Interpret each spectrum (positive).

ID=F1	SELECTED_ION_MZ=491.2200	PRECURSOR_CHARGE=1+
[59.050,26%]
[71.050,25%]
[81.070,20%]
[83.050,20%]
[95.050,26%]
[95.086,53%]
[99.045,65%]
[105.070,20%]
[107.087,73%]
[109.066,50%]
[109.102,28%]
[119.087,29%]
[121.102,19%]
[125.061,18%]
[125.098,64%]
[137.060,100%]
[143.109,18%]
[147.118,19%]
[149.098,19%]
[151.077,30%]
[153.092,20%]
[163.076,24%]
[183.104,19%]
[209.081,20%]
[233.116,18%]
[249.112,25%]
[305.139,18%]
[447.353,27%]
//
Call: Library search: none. Candidate ion formulas, none certain: C33H31O4+ (89% of fragment height). Low-mass fragments fit 107.087 C8H11+, 99.045 C5H7O2+, 95.086 C7H11+. Retention 4.2 min.

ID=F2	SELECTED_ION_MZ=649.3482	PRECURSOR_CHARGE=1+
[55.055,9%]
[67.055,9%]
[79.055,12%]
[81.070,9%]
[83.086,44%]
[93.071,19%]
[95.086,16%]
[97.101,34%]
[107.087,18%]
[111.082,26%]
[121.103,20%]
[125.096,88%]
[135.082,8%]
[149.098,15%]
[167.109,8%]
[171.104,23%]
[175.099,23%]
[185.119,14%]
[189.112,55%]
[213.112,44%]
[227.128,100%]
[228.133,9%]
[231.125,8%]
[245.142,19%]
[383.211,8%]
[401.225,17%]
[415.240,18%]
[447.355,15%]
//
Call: Tentative composition C31H53O14+. Another ion of the same compound would help confirm this. Estimated probability 0.60. Retention 4.2 min.

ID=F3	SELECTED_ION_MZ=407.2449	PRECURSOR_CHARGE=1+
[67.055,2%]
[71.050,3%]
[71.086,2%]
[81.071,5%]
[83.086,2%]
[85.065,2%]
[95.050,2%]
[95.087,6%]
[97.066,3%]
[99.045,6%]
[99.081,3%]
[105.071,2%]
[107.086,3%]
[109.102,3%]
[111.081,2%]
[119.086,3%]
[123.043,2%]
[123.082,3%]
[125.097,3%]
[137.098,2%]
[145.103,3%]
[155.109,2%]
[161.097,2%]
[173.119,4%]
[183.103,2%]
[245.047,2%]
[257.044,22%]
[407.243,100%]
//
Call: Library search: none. No formula scored well. Low-mass fragments fit 99.045 C5H7O2+, 95.087 C7H11+, 81.071 C6H9+. Retention 4.2 min.

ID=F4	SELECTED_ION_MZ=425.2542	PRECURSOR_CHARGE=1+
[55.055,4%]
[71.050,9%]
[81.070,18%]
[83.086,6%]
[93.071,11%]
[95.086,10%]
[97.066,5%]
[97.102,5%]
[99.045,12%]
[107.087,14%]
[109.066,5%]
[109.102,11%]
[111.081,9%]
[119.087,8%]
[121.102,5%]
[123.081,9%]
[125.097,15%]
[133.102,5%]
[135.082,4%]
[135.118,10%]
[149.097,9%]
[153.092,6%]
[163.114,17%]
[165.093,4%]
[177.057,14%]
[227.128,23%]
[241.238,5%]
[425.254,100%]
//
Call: Ion C23H37O7+, likely [M+H]+ of C23H36O7; structure open. Estimated probability 0.72. Retention 4.2 min.

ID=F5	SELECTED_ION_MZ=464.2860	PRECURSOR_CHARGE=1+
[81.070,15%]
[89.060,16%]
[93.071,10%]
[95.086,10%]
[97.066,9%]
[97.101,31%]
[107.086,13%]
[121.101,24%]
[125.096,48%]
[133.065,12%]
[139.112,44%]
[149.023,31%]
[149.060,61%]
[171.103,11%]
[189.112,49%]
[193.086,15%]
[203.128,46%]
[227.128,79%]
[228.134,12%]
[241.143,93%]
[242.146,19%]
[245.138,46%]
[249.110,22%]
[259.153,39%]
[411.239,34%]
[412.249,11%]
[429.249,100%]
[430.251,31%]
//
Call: Tentative composition C22H42NO9+. Retention 4.2 min.

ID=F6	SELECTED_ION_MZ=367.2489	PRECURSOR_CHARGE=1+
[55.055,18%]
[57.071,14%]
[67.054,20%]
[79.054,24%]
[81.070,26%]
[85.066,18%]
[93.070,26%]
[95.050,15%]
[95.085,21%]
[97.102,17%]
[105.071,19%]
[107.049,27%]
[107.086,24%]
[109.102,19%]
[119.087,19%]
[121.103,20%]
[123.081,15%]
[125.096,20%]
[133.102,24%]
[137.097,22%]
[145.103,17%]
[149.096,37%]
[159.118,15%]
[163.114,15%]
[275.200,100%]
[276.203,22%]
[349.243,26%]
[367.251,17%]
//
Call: A weak lead: MG 18:4;O, C21H34O5, [M+H]+. Estimated probability 0.68. Retention 4.2 min.

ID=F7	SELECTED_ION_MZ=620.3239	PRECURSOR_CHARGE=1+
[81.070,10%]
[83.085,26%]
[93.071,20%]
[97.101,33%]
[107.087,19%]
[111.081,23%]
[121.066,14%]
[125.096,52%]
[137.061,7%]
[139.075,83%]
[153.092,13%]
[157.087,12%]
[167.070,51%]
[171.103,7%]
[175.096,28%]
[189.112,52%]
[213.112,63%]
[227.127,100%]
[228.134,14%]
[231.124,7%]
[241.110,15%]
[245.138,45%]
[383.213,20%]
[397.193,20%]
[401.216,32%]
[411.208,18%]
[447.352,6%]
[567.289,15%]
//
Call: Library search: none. Candidate ion formulas, none certain: C29H50NO13+ (100% of fragment height). Low-mass fragments fit 97.101 C7H13+, 93.071 C7H9+, 83.085 C6H11+. Retention 4.2 min.

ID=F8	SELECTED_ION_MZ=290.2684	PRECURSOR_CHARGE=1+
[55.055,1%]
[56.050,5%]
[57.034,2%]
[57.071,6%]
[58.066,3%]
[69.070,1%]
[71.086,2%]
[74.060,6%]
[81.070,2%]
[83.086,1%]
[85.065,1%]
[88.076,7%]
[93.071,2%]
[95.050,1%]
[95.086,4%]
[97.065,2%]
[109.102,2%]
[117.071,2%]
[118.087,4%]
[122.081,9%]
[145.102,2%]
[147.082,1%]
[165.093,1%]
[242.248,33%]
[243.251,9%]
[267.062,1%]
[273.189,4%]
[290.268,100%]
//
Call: Tentative composition C16H36NO3+. Estimated probability 0.86. Retention 4.2 min.
Possible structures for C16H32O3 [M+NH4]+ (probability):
  7% 16-hydroxypalmitic acid, O=C(O)CCCCCCCCCCCCCCCO
  4% hydroxyhexadecanoate, CCCCCCCCCCCCCCC(O)C(=O)O
  89% none of these

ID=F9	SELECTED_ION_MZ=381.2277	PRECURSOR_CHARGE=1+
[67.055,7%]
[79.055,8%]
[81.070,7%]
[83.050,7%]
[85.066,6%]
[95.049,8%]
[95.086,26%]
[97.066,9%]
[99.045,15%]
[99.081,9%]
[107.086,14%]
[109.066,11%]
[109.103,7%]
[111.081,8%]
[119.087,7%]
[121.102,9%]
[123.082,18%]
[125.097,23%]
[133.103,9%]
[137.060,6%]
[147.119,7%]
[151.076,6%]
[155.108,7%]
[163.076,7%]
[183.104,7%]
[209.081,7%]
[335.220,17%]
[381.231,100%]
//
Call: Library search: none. No formula scored well. Losses from the precursor: CH2O2 to 335.220. Low-mass fragments fit 125.097 C8H13O+, 107.086 C8H11+, 95.086 C7H11+. Retention 4.2 min.

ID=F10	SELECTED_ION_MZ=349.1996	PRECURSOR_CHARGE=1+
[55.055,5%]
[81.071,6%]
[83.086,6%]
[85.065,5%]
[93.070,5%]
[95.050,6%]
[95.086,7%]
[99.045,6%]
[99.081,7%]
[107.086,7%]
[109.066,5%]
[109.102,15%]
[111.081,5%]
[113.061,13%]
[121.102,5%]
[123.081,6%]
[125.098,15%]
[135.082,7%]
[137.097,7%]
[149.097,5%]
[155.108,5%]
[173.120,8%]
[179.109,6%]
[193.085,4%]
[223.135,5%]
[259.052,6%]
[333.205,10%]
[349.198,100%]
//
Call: Tentative composition C20H29O5+. May be an in-source fragment. Estimated probability 0.89. Retention 4.2 min.

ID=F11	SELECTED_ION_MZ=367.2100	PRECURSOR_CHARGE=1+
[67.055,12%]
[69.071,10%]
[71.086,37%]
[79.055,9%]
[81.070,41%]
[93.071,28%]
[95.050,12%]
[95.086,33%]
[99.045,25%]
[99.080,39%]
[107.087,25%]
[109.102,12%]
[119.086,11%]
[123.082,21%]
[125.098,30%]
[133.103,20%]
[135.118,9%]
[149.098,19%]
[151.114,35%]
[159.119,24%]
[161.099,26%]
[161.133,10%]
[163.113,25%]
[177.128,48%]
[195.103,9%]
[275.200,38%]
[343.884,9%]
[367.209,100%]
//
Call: Tentative composition C20H31O6+. Another ion of the same compound would help confirm this. Estimated probability 0.75. Retention 4.2 min.

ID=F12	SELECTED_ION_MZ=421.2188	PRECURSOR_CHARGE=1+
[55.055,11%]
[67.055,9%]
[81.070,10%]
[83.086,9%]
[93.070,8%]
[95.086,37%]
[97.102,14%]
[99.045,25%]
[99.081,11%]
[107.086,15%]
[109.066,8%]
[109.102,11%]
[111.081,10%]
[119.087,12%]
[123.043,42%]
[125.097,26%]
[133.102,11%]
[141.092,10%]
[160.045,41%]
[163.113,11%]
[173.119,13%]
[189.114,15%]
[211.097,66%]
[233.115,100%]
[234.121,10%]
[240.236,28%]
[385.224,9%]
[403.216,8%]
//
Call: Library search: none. No formula scored well. Low-mass fragments fit 125.097 C8H13O+, 99.045 C5H7O2+, 95.086 C7H11+. Retention 4.2 min.

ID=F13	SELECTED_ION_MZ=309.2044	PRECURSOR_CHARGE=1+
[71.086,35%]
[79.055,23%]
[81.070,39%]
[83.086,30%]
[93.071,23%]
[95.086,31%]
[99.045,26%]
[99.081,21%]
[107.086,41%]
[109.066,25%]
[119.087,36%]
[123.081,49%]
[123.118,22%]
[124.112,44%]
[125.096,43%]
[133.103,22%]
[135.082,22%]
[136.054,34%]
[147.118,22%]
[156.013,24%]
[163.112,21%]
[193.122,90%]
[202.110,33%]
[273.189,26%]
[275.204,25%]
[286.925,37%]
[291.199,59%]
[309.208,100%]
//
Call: Tentative composition C18H29O4+. Estimated probability 0.61. Retention 4.2 min.

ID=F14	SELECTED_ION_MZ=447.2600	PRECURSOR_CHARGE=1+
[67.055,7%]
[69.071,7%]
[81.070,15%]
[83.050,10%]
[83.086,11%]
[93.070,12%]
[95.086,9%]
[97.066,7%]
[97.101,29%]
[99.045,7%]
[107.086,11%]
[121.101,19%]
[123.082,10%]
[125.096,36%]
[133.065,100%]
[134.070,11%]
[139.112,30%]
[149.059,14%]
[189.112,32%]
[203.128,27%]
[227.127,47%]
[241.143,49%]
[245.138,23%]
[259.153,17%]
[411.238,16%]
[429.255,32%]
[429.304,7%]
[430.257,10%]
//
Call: Tentative composition C22H39O9+. Retention 4.2 min.

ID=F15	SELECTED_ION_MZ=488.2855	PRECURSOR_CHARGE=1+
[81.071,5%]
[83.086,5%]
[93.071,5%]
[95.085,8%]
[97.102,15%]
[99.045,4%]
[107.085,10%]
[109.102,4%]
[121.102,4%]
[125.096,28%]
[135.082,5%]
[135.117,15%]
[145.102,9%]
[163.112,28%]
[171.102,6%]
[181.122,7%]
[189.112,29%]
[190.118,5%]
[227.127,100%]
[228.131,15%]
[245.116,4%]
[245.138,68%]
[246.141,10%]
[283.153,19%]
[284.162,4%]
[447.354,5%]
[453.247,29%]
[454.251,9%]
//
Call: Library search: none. No formula scored well. Losses from the precursor: H2O + NH3 to 453.247. Low-mass fragments fit 135.117 C10H15+, 107.085 C8H11+, 97.102 C7H13+. Retention 4.3 min.

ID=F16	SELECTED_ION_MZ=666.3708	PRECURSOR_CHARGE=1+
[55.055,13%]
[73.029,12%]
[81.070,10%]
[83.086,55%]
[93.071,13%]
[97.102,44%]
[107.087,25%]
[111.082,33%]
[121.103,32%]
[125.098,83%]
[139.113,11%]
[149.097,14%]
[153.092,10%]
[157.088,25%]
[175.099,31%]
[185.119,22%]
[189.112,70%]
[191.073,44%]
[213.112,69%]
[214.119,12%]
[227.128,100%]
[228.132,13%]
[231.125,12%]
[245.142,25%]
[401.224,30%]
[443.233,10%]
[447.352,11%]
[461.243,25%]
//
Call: Tentative composition C31H56NO14+. Estimated probability 0.79. Retention 4.2 min.

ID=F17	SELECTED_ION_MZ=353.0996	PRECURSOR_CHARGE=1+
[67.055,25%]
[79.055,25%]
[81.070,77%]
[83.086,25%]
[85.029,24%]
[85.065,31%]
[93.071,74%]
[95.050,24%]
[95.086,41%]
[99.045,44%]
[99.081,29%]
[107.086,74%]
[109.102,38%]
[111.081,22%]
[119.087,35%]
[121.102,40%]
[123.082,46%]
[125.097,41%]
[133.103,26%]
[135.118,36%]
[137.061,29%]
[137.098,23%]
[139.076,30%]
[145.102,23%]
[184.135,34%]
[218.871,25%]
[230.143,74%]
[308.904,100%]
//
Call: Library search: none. No formula scored well. Low-mass fragments fit 107.086 C8H11+, 93.071 C7H9+, 81.070 C6H9+. Retention 4.2 min.

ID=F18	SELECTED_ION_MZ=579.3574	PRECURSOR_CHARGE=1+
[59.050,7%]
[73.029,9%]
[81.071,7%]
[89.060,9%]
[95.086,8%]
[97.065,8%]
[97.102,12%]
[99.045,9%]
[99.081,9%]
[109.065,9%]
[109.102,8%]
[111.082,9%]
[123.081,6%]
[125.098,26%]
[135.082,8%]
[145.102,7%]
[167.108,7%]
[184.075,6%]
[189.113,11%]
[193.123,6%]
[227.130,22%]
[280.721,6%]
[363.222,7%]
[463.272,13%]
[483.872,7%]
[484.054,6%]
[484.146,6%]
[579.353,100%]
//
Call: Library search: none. No formula scored well. Low-mass fragments fit 111.082 C7H11O+, 97.102 C7H13+, 89.060 C4H9O2+. Retention 4.2 min.

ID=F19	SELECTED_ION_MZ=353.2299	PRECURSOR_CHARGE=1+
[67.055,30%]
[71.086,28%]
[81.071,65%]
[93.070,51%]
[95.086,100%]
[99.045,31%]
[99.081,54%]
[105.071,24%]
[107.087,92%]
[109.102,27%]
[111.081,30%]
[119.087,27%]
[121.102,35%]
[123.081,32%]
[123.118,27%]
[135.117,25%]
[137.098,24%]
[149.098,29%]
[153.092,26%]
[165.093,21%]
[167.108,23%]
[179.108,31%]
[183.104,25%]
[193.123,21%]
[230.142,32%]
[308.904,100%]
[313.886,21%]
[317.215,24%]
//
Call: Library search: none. No formula scored well. Low-mass fragments fit 107.087 C8H11+, 95.086 C7H11+, 81.071 C6H9+. Retention 4.2 min.

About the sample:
Species: Homo sapiens
MS platform: Q Exactive
Preparation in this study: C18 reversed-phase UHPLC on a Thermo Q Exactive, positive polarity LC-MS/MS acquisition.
Sample: method: C18 RP-UHPLC, positive mode, Q Exactive; material: feces
Title: ONR HumanStudy
MassIVE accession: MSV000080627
